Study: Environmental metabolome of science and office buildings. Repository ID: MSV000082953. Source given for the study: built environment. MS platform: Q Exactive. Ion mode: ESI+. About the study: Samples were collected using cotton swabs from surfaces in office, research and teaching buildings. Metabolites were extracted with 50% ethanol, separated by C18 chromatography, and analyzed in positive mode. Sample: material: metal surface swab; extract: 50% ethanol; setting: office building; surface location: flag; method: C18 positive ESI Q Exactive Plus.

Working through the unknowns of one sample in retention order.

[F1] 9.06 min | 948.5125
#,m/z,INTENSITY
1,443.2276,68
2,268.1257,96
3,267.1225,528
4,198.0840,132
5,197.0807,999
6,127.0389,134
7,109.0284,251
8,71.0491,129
Fragments with one fitting formula: 127.0389 C6H7O3+, 109.0284 C6H5O2+, 71.0491 C4H7O+. No confident formula. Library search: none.

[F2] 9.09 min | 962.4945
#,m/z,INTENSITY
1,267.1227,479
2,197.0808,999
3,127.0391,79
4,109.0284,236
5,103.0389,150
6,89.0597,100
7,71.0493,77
Tentative composition C46H76NO20+. Estimated probability 0.61.
Peaks:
- 71.0493 = C4H7O+
- 89.0597 = C4H9O2+
- 103.0389 = C4H7O3+
- 109.0284 = C6H5O2+
- 127.0391 = C6H7O3+
- 197.0808 = C10H13O4+
- 267.1227 = C14H19O5+

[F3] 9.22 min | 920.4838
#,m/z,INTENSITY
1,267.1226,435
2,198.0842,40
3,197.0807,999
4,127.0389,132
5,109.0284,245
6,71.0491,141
[M+NH4]+ of C44H70O19; a weak lead is CC(C)C(=O)OCC1OC(OC2C(COC(=O)C(C)C)OC(OC(=O)C(C)C)C(OC(=O)C(C)C)C2OC(=O)C(C)C)C(OC(=O)C(C)C)C(OC(=O)C(C)C)C1OC(=O)C(C)C or something close to it. Estimated probability 0.51.
Peaks:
- 71.0491 = C4H7O+
- 109.0284 = C6H5O2+
- 127.0389 = C6H7O3+
- 197.0807 = C10H13O4+
- 267.1226 = C14H19O5+
Chance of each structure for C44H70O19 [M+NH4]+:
- CC(C)C(=O)OCC1OC(OC2(COC(=O)C(C)C)OC(COC(=O)C(C)C)C(OC(=O)C(C)C)C2OC(=O)C(C)C)C(OC(=O)C(C)C)C(OC(=O)C(C)C)C1OC(=O)C(C)C 24%
- CC(C)C(=O)OCC1OC(OC2OC(COC(=O)C(C)C)C(OC(=O)C(C)C)C(OC(=O)C(C)C)C2OC(=O)C(C)C)C(OC(=O)C(C)C)C(OC(=O)C(C)C)C1OC(=O)C(C)C 11%
- CC(C)C(=O)OCC1OC(OC2C(COC(=O)C(C)C)OC(OC(=O)C(C)C)C(OC(=O)C(C)C)C2OC(=O)C(C)C)C(OC(=O)C(C)C)C(OC(=O)C(C)C)C1OC(=O)C(C)C 10%
- CCCC(=O)OCC1OC(OC2C(COC(=O)CCC)OC(OC(=O)CCC)C(OC(=O)CCC)C2OC(=O)CCC)C(OC(=O)CCC)C(OC(=O)CCC)C1OC(=O)CCC 6%
- CCCC(=O)OCC1OC(OC2(COC(=O)CCC)OC(COC(=O)CCC)C(OC(=O)CCC)C2OC(=O)CCC)C(OC(=O)CCC)C(OC(=O)CCC)C1OC(=O)CCC 6%
- none of these 43%

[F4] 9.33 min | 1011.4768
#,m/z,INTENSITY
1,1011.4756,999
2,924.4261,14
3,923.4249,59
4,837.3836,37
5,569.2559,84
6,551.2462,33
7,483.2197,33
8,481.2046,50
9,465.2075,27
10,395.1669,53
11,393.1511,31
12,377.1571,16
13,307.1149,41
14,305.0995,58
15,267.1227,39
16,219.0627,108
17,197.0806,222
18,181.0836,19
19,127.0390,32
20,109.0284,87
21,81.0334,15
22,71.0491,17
Tentative composition C48H76NaO21+. Estimated probability 0.88.
Peaks:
- 71.0491 = C4H7O+
- 81.0334 = C5H5O+
- 109.0284 = C6H5O2+
- 127.0390 = C6H7O3+
- 181.0836 = C8H14NaO3+
- 197.0806 = C10H13O4+
- 219.0627 = C10H12NaO4+
- 267.1227 = C14H19O5+
- 305.0995 = C14H18NaO6+
- 307.1149 = C14H20NaO6+
- 377.1571 = C18H26NaO7+
- 393.1511 = C18H26NaO8+
- 395.1669 = C18H28NaO8+
- 481.2046 = C22H34NaO10+
- 483.2197 = C22H36NaO10+
- 569.2559 = C26H42NaO12+
- 1011.4756 = precursor

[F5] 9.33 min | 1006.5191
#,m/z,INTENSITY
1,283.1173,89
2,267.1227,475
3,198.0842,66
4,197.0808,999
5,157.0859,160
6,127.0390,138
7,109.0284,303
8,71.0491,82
Tentative composition C48H80NO21+. This ion alone may not settle the call. Estimated probability 0.85.
Peaks:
- 71.0491 = C4H7O+
- 109.0284 = C6H5O2+
- 127.0390 = C6H7O3+
- 157.0859 = C8H13O3+
- 197.0808 = C10H13O4+
- 267.1227 = C14H19O5+
- 283.1173 = C14H19O6+

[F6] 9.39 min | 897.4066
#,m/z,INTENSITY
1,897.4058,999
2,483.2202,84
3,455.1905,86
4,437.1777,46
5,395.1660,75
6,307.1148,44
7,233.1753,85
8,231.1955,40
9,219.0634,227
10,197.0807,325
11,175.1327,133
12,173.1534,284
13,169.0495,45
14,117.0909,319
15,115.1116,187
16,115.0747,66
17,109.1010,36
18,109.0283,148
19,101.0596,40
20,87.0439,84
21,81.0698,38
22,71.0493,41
Fragments with one fitting formula: 173.1534 C10H21O2+, 169.0495 C8H9O4+, 117.0909 C6H13O2+, 115.1116 C7H15O+, 109.1010 C8H13+, 109.0283 C6H5O2+, 101.0596 C5H9O2+, 87.0439 C4H7O2+, 81.0698 C6H9+, 71.0493 C4H7O+. No confident formula. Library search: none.

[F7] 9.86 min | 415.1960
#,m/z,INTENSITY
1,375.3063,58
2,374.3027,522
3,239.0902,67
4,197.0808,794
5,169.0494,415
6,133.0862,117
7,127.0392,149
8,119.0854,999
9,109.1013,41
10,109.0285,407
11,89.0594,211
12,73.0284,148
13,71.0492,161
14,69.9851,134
Tentative composition C20H31O9+. Estimated probability 0.81.
Peaks:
- 71.0492 = C4H7O+
- 73.0284 = C3H5O2+
- 89.0594 = C4H9O2+
- 109.0285 = C6H5O2+
- 109.1013 = C8H13+
- 119.0854 = C9H11+
- 127.0392 = C6H7O3+
- 133.0862 = C6H13O3+
- 169.0494 = C8H9O4+
- 197.0808 = C10H13O4+

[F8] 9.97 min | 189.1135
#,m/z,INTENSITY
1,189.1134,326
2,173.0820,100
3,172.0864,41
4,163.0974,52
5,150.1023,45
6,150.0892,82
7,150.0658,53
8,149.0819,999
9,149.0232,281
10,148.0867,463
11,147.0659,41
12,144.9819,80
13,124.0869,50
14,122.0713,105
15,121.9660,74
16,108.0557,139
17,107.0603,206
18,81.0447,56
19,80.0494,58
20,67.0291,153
Tentative composition C10H13N4+. Estimated probability 0.88.
Peaks:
- 67.0291 = C3H3N2+ (C7H10N2 lost)
- 80.0494 = C5H6N+ (C5H7N3 lost)
- 81.0447 = C4H5N2+ (C6H8N2 lost)
- 107.0603 = C6H7N2+ (C4H6N2 lost)
- 108.0557 = C5H6N3+ (C5H7N lost)
- 122.0713 = C6H8N3+ (C4H5N lost)
- 124.0869 = C6H10N3+ (C4H3N lost)
- 147.0659 = C7H7N4+ (C3H6 lost)
- 148.0867 = C8H10N3+ (C2H3N lost)
- 149.0819 = C7H9N4+ (C3H4 lost)
- 150.1023 = C8H12N3+ (C2HN lost)
- 163.0974 = C8H11N4+ (C2H2 lost)
- 172.0864 = C10H10N3+ (NH3 lost)
- 173.0820 = C9H9N4+ (CH4 lost)
- 189.1134 = precursor

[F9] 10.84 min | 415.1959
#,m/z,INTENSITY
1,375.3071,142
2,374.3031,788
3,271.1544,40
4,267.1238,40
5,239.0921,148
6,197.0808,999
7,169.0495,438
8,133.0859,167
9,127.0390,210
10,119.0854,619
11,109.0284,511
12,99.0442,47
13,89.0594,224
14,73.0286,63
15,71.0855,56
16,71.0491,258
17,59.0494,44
Tentative composition C20H31O9+. Estimated probability 0.81.
Peaks:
- 59.0494 = C3H7O+
- 71.0491 = C4H7O+
- 71.0855 = C5H11+
- 73.0286 = C3H5O2+
- 89.0594 = C4H9O2+
- 99.0442 = C5H7O2+
- 109.0284 = C6H5O2+
- 119.0854 = C9H11+
- 127.0390 = C6H7O3+
- 133.0859 = C6H13O3+
- 169.0495 = C8H9O4+
- 197.0808 = C10H13O4+
- 239.0921 = C12H15O5+ (C8H16O4 lost)
- 271.1544 = C14H23O5+ (C6H8O4 lost)

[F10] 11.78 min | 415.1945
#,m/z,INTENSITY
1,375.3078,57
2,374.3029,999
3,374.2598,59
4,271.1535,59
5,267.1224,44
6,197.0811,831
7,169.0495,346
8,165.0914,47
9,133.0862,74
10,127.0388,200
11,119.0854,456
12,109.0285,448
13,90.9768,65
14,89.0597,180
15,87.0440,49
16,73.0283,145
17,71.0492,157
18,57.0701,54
Tentative composition C20H31O9+. Estimated probability 0.81.
Peaks:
- 57.0701 = C4H9+
- 71.0492 = C4H7O+
- 73.0283 = C3H5O2+
- 87.0440 = C4H7O2+
- 89.0597 = C4H9O2+
- 109.0285 = C6H5O2+
- 119.0854 = C9H11+
- 127.0388 = C6H7O3+
- 133.0862 = C6H13O3+
- 165.0914 = C10H13O2+
- 169.0495 = C8H9O4+
- 197.0811 = C10H13O4+
- 267.1224 = C14H19O5+ (C6H12O4 lost)
- 271.1535 = C14H23O5+ (C6H8O4 lost)
